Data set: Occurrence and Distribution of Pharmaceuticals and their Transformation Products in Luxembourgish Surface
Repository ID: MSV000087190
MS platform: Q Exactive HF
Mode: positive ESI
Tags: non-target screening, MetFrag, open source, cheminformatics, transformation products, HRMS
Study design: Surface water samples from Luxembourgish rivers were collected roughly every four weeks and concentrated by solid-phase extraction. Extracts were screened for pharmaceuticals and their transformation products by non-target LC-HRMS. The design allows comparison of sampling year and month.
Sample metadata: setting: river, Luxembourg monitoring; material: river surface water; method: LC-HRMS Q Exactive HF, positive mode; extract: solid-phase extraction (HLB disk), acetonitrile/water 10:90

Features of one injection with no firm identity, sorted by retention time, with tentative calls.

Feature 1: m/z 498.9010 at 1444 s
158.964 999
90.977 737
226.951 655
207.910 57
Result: Probably not a sample metabolite as such: salt cluster ion, C7H3O10F6Na6+. Confidence 0.96.

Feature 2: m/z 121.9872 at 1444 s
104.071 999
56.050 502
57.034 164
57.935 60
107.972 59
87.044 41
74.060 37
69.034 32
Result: Reads as inorganic or metal-containing ion. A better scan would help confirm this. Confidence 0.78.

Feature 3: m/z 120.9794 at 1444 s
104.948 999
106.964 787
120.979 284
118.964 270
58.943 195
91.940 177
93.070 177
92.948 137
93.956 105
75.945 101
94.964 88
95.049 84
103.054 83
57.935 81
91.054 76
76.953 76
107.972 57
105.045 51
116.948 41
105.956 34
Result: Reads as inorganic or metal-containing ion. Confidence 0.80.

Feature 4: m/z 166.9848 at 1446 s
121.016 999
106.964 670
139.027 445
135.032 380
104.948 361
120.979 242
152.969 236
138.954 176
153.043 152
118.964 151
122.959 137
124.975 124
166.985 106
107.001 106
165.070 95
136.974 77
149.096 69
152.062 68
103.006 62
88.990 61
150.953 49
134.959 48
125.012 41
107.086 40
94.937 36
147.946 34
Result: Probably not a sample metabolite as such: nickel adduct ion, NiC3H9O4+. Confidence 0.70.

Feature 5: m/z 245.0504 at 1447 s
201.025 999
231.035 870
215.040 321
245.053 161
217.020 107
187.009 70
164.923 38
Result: Neutral losses: C2H4 to 217.020, CH2O to 215.040. Formula candidates: C7H9N4O6+ (score 0.10, explains 85%). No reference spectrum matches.

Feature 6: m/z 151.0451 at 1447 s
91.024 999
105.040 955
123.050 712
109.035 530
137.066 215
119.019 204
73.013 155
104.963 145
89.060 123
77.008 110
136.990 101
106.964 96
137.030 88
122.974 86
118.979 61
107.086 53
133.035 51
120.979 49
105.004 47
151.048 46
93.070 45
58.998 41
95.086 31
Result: Neutral losses: CO to 123.050, C2H2O to 109.035, CH2O2 to 105.040, C2H4O2 to 91.024. Formula: undetermined. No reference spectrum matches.

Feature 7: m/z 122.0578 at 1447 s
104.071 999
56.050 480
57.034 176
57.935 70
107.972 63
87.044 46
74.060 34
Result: Ion formula probably C7H8NO+.

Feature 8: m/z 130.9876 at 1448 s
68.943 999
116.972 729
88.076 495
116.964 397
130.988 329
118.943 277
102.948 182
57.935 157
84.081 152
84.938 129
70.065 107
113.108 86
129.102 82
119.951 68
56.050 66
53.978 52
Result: Reads as inorganic or metal-containing ion. Confidence 0.80.

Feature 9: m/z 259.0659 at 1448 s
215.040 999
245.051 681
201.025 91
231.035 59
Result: Formula candidates: C8H19O5S2+ (score 0.10, explains 96%). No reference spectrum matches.

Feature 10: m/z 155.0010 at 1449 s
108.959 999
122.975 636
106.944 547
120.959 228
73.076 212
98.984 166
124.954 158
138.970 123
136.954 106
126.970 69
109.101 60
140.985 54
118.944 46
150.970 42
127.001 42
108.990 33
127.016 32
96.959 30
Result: Neutral losses: CH4O to 122.975, C2H6O to 108.959. Formula: undetermined. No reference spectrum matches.

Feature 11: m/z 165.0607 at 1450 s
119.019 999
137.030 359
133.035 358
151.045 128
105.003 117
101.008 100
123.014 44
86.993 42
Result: Probably not a sample metabolite as such: magnesium adduct ion, MgC4H13O5+. Confidence 0.94.

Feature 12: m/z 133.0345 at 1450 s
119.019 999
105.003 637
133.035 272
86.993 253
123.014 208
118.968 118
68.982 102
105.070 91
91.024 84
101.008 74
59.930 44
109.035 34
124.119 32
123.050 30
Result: Probably not a sample metabolite as such: magnesium adduct ion, MgC3H9O4+. Confidence 0.83.

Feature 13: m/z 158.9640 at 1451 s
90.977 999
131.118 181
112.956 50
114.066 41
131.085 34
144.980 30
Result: Reads as inorganic or metal-containing ion. A better scan would help confirm this. Confidence 0.78.

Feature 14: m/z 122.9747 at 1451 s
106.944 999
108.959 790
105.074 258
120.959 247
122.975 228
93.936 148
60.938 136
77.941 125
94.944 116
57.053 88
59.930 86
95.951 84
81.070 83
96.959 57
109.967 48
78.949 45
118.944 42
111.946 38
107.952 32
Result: Reads as inorganic or metal-containing ion. Confidence 0.80.

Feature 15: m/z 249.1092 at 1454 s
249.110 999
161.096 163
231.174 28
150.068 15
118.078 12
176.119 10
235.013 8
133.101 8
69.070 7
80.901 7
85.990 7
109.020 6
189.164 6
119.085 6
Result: Formula candidates: C12H16F3O2+ (score 0.08, explains 63%). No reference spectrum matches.

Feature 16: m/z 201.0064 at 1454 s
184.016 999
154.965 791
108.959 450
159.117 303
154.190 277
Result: Reads as inorganic or metal-containing ion. A better scan would help confirm this. Confidence 0.78.

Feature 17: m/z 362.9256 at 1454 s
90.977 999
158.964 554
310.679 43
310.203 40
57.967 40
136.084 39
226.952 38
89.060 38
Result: Probably not a sample metabolite as such: salt cluster ion, C5H5O10Na6+. Confidence 0.94.

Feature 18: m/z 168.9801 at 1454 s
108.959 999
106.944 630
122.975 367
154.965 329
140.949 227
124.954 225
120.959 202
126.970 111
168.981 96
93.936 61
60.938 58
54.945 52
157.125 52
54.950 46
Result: Reads as inorganic or metal-containing ion. Confidence 0.80.

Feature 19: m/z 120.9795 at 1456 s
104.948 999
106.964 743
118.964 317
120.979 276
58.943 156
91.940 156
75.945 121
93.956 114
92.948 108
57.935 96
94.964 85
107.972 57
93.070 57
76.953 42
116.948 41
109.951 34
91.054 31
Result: Reads as inorganic or metal-containing ion. Confidence 0.80.
